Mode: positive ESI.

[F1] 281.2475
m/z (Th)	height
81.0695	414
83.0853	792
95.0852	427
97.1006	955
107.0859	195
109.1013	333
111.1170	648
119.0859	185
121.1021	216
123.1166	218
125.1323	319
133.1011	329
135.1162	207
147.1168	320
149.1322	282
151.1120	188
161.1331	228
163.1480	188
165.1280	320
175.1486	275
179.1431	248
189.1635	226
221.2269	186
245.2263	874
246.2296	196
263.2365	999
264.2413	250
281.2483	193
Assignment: C18H33O2+; most likely C18H32O2 as [M+H]+. No structure assigned. Likely class: Fatty Acyls. (p = 0.84). RT 10.1 min.
Peak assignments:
- 81.0695 C6H9+
- 83.0853 C6H11+
- 95.0852 C7H11+
- 97.1006 C7H13+
- 107.0859 C8H11+
- 109.1013 C8H13+
- 111.1170 C8H15+
- 119.0859 C9H11+
- 123.1166 C9H15+
- 125.1323 C9H17+
- 133.1011 C10H13+
- 135.1162 C10H15+
- 147.1168 C11H15+
- 149.1322 C11H17+
- 151.1120 C10H15O+
- 163.1480 C12H19+
- 165.1280 C11H17O+
- 179.1431 C12H19O+
- 221.2269 C16H29+ (C2H4O2 lost)
- 245.2263 C18H29+ (2 H2O lost)
- 263.2365 C18H31O+ (H2O lost)
- 281.2483 precursor

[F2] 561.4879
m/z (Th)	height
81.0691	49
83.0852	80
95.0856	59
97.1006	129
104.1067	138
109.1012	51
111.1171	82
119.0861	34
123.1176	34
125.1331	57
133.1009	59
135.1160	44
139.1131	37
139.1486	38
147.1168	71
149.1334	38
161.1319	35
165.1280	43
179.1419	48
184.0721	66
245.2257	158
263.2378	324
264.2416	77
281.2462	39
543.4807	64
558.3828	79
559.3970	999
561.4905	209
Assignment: The ion is C36H65O4+. RT 10.1 min.

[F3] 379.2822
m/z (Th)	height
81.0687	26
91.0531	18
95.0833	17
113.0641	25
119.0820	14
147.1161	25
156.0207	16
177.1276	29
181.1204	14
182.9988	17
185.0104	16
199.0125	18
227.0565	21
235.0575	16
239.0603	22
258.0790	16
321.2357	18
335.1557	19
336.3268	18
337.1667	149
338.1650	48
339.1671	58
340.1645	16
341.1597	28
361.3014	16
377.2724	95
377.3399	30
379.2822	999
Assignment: The ion is C21H40NaO4+. Another ion of the same compound would help confirm this. RT 10.1 min.

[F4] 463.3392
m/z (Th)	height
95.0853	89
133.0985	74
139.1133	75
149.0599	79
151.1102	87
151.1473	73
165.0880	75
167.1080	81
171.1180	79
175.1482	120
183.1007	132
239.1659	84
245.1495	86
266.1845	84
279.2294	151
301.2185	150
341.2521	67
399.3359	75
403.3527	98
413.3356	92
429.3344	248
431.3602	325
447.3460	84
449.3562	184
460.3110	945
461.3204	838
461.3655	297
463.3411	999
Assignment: Tentative composition C26H48NaO5+. Another ion of the same compound would help confirm this. RT 10.1 min.

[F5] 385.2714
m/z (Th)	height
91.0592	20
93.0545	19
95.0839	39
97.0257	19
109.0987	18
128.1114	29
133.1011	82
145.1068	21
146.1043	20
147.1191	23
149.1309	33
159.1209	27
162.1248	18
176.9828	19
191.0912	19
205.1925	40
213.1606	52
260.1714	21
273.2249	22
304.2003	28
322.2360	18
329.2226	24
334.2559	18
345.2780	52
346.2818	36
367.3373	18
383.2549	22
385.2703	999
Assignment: Tentative composition C23H38NaO3+. RT 10.1 min.

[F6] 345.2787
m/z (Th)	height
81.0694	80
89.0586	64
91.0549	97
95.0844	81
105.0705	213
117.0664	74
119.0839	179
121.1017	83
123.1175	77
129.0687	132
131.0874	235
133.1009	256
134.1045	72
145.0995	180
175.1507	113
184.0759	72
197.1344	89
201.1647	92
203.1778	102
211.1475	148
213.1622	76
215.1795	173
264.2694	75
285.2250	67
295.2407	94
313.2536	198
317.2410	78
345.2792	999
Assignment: The ion is C23H37O2+. RT 10.1 min.

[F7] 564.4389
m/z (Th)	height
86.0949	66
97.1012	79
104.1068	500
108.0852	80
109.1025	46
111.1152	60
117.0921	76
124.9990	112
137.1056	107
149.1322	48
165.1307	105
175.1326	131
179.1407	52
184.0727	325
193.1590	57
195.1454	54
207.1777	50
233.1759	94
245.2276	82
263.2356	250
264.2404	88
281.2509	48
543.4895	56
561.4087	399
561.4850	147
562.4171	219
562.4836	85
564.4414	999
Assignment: Tentative composition C30H63NO6P+. A better scan would help confirm this. RT 10.1 min.

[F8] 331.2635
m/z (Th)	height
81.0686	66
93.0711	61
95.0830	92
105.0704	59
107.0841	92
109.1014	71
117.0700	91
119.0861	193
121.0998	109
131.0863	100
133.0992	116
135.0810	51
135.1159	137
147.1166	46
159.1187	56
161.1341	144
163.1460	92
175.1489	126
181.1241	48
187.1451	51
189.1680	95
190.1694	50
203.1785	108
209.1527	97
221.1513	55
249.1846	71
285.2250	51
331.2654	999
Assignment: Small ions: 147.1166 C11H15+, 117.0700 C9H9+, 109.1014 C8H13+. Formula: undetermined. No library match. RT 10.1 min.

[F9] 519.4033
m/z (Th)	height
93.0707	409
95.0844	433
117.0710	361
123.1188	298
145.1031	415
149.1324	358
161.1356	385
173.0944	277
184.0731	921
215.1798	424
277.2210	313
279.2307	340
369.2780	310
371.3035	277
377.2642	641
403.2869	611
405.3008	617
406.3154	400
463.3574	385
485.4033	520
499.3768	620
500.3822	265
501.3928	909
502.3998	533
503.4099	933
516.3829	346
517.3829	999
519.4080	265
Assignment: Losses from the precursor: H2O to 501.3928. Small ions: 149.1324 C11H17+. Formula: undetermined. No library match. RT 10.1 min.

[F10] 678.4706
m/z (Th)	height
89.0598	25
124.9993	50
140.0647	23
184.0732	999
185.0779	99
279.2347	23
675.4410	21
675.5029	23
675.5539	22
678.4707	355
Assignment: C35H69NO9P+; most likely C35H68NO9P as [M+H]+. No structure assigned. Likely class: Glycerophospholipids. A better scan would help confirm this. (p = 0.74). RT 10.2 min.
Peak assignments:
- 124.9993 C2H6O4P+
- 184.0732 C5H15NO4P+
- 678.4707 precursor

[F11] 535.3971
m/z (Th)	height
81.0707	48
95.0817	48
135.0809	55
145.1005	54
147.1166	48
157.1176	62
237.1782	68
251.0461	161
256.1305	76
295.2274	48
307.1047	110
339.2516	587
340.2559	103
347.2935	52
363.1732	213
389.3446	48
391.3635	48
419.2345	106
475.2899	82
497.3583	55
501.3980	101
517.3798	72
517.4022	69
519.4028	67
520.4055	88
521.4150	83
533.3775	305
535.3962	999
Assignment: Tentative composition C30H56NaO6+. RT 10.2 min.

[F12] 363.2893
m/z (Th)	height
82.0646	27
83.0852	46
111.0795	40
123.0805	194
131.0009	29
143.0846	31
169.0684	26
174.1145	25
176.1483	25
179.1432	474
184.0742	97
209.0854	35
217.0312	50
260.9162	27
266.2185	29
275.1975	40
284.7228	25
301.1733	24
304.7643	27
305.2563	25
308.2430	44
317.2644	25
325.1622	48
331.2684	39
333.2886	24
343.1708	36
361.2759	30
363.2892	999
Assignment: C23H39O3+; most likely C23H38O3 as [M+H]+. No structure assigned. (p = 0.78). RT 10.2 min.
Peak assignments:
- 83.0852 C6H11+
- 111.0795 C7H11O+
- 123.0805 C8H11O+
- 143.0846 C11H11+
- 179.1432 C12H19O+
- 363.2892 precursor

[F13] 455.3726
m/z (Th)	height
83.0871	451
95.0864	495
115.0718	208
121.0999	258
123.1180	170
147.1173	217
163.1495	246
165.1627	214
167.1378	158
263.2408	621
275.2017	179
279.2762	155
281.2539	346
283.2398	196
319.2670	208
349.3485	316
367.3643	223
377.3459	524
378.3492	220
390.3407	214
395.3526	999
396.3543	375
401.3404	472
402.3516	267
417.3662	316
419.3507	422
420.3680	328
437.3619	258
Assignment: Tentative composition C27H51O5+. Some main peaks are unassigned, so the spectrum may be mixed. RT 10.3 min.

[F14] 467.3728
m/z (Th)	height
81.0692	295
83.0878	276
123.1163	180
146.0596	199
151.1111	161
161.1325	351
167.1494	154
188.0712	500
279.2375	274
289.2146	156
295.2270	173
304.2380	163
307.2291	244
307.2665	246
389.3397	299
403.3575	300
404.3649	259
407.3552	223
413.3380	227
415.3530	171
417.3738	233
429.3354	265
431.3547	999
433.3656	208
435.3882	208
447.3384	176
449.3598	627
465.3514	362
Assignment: Tentative composition C28H51O5+. RT 10.3 min.

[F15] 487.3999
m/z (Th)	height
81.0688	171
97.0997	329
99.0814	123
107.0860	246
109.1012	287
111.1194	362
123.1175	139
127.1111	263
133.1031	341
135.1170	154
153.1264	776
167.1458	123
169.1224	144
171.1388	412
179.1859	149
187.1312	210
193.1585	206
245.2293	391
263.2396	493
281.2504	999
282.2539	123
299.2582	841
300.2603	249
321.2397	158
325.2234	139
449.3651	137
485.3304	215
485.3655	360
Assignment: Tentative composition C28H55O6+. A better scan would help confirm this. RT 10.3 min.

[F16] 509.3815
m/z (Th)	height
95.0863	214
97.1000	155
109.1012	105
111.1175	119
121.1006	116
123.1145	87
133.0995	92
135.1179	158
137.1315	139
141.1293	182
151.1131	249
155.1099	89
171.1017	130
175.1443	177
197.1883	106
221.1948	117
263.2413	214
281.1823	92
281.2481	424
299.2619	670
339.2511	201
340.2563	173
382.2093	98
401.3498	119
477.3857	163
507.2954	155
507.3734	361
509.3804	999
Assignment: Tentative composition C30H53O6+. A better scan would help confirm this. RT 10.3 min.

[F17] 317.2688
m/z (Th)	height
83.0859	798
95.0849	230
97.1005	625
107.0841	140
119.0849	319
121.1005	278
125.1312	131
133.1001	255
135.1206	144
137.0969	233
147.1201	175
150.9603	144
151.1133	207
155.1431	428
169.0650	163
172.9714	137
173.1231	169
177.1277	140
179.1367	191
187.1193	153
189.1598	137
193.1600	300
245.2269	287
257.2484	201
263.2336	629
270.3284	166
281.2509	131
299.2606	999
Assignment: C18H37O4+; most likely C18H36O4 as [M+H]+. No structure assigned. RT 10.3 min.

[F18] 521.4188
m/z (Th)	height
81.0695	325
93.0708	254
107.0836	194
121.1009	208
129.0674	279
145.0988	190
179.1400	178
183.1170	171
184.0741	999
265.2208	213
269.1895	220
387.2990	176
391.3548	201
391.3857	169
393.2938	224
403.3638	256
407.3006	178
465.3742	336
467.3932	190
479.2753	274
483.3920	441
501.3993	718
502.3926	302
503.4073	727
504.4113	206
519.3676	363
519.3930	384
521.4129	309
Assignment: Losses from the precursor: H2O to 503.4073. Small ions: 121.1009 C9H13+, 81.0695 C6H9+. Formula: undetermined. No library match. RT 10.3 min.

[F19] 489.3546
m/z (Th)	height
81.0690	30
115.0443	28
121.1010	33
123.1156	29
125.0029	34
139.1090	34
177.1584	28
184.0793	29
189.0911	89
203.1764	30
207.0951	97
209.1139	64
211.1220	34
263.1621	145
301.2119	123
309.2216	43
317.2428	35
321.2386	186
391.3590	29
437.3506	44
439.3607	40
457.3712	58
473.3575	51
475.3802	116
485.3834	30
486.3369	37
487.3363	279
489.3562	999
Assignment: Tentative composition C28H50NaO5+. Another ion of the same compound would help confirm this. RT 10.4 min.

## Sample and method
Source: Homo sapiens
Instrument: maXis 4G
Preparation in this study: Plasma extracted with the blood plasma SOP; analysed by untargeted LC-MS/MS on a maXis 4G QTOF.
Clinical group: healthy
Material: blood plasma
Dataset: Nobel twin study blood plasma
